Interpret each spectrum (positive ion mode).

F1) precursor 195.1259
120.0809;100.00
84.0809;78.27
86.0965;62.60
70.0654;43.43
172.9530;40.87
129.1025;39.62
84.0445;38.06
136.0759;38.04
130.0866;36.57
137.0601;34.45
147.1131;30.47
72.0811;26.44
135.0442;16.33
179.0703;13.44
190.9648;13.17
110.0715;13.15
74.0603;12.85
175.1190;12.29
Neutral losses: HF to 175.1190. Low-mass fragments fit 120.0809 C8H10N+, 86.0965 C5H12N+, 84.0809 C5H10N+, 84.0445 C4H6NO+, 74.0603 C3H8NO+, 72.0811 C4H10N+, 70.0654 C4H8N+. Often a marker: 120.0809 (phenylalanine immonium), 86.0965 (leucine or isoleucine immonium), 84.0809 (lysine or pipecolate immonium); isomers are possible. No formula scored well. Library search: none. Observed at 0.7 min.

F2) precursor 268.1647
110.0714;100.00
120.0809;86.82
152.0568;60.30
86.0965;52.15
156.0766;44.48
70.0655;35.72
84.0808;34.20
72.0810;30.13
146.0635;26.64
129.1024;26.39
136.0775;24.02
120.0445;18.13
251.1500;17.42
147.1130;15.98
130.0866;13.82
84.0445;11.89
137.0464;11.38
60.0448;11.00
Ion C13H22N3O3+, likely [M+H]+ of C13H21N3O3; structure open. Likely class: Carboxylic acids and derivatives. Confidence 0.79. Observed at 0.7 min.
Peak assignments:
  m/z 156.0766 C6H10N3O2+
  m/z 147.1130 C6H15N2O2+
  m/z 137.0464 C7H7NO2+•
  m/z 130.0866 C6H12NO2+
  m/z 129.1024 C6H13N2O+
  m/z 120.0809 C8H10N+
  m/z 120.0445 C7H6NO+
  m/z 110.0714 C5H8N3+
  m/z 86.0965 C5H12N+
  m/z 84.0808 C5H10N+
  m/z 84.0445 C4H6NO+
  m/z 72.0810 C4H10N+
  m/z 70.0655 C4H8N+
  m/z 60.0448 C2H6NO+

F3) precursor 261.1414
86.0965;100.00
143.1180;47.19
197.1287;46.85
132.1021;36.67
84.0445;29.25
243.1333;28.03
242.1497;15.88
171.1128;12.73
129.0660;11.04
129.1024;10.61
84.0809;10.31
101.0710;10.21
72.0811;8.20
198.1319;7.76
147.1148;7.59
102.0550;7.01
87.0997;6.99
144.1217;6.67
Low-mass fragments fit 86.0965 C5H12N+, 84.0809 C5H10N+, 72.0811 C4H10N+. Often a marker: 86.0965 (leucine or isoleucine immonium); isomers are possible. No formula scored well. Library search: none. Observed at 0.7 min.

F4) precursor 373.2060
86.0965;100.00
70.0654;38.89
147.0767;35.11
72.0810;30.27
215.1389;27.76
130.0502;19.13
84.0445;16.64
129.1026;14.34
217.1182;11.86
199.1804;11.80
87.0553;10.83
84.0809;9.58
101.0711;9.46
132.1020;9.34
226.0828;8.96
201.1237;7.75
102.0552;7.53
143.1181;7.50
Ion C16H29N4O6+, likely [M+H]+ of C16H28N4O6; structure open. Confidence 0.89. Observed at 0.8 min.
Peak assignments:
  m/z 226.0828 C9H12N3O4+
  m/z 217.1182 C9H17N2O4+
  m/z 215.1389 C10H19N2O3+
  m/z 201.1237 C9H17N2O3+
  m/z 199.1804 C11H23N2O+
  m/z 147.0767 C5H11N2O3+
  m/z 143.1181 C7H15N2O+
  m/z 132.1020 C6H14NO2+
  m/z 130.0502 C5H8NO3+
  m/z 129.1026 C6H13N2O+
  m/z 102.0552 C4H8NO2+
  m/z 101.0711 C4H9N2O+
  m/z 87.0553 C3H7N2O+
  m/z 86.0965 C5H12N+
  m/z 84.0809 C5H10N+
  m/z 84.0445 C4H6NO+
  m/z 72.0810 C4H10N+
  m/z 70.0654 C4H8N+

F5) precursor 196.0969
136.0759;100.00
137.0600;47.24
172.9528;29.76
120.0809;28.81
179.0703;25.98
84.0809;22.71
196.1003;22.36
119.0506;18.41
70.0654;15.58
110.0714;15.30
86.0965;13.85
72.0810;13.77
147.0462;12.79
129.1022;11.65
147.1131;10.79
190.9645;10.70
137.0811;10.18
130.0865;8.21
[M+H]+ of C10H13NO3; best candidate, uncertain: Tyrosine methyl ester, COC(=O)C(N)Cc1ccc(O)cc1. Confidence 0.57. Observed at 0.8 min.
Possible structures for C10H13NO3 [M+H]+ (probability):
  Tyrosine methyl ester, COC(=O)C(N)Cc1ccc(O)cc1, p=57%
  not listed, p=43%
Peak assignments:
  m/z 179.0703 C10H11O3+ (loss of NH3)
  m/z 137.0600 C8H9O2+ (loss of C2H5NO)
  m/z 136.0759 C8H10NO+ (loss of C2H4O2)
  m/z 130.0865 C6H12NO2+ (loss of C4H2O)
  m/z 120.0809 C8H10N+ (loss of C2H4O3)
  m/z 84.0809 C5H10N+
  m/z 72.0810 C4H10N+
  m/z 70.0654 C4H8N+

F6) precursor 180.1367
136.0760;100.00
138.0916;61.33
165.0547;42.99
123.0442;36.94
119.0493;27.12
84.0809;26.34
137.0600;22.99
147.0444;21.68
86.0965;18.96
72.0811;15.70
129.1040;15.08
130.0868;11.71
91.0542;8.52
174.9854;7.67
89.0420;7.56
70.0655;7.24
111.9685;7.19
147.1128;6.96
Low-mass fragments fit 91.0542 C7H7+, 86.0965 C5H12N+, 84.0809 C5H10N+, 72.0811 C4H10N+, 70.0655 C4H8N+. Often a marker: 86.0965 (leucine or isoleucine immonium), 84.0809 (lysine or pipecolate immonium); isomers are possible. No formula scored well. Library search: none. Observed at 0.8 min.

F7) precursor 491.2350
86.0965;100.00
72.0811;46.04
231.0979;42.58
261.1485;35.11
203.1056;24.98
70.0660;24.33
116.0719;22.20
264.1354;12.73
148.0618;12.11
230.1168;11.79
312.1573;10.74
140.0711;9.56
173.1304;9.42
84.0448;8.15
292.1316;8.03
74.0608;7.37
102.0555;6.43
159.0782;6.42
Ion C20H35N4O10+, likely [M+H]+ of C20H34N4O10; structure open. Likely class: Polypeptides. A better scan would help confirm this. Confidence 0.80. Observed at 1.0 min.
Peak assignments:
  m/z 264.1354 C13H18N3O3+
  m/z 261.1485 C16H21O3+
  m/z 231.0979 C9H15N2O5+
  m/z 230.1168 C14H16NO2+
  m/z 140.0711 C7H10NO2+
  m/z 102.0555 C4H8NO2+
  m/z 86.0965 C5H12N+
  m/z 84.0448 C4H6NO+
  m/z 74.0608 C3H8NO+
  m/z 72.0811 C4H10N+
  m/z 70.0660 C4H8N+

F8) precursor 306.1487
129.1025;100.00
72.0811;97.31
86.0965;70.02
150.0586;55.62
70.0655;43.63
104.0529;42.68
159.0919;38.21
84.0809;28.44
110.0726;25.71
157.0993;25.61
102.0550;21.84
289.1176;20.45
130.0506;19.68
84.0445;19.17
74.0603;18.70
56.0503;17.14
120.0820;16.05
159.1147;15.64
Low-mass fragments fit 159.0919 C10H11N2+, 130.0506 C5H8NO3+, 120.0820 C8H10N+, 102.0550 C4H8NO2+, 86.0965 C5H12N+, 84.0809 C5H10N+, 84.0445 C4H6NO+, 74.0603 C3H8NO+, 72.0811 C4H10N+, 70.0655 C4H8N+, 56.0503 C3H6N+. Often a marker: 159.0919 (tryptophan immonium), 120.0820 (phenylalanine immonium), 86.0965 (leucine or isoleucine immonium); isomers are possible. Candidate ion formulas, none certain: C12H24N3O4S+, score 0.10. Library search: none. Observed at 1.0 min.

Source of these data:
Sample origin: Mus musculus
Acquired on: Q-Exactive
Preparation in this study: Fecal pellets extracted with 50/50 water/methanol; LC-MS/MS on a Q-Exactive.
Genotype: LDLR knockout
Extract: 50/50 water/methanol
Setting: In chamber
Time: collection 4
Cage: 6
Material: feces
Dose: 6 weeks
Latitude and longitude as deposited: 32.84 N, 117.26 W
Medium: high-fat diet
Treatment: intermittent hypoxia (IHH)
Study: Mouse Fecal Metabolites
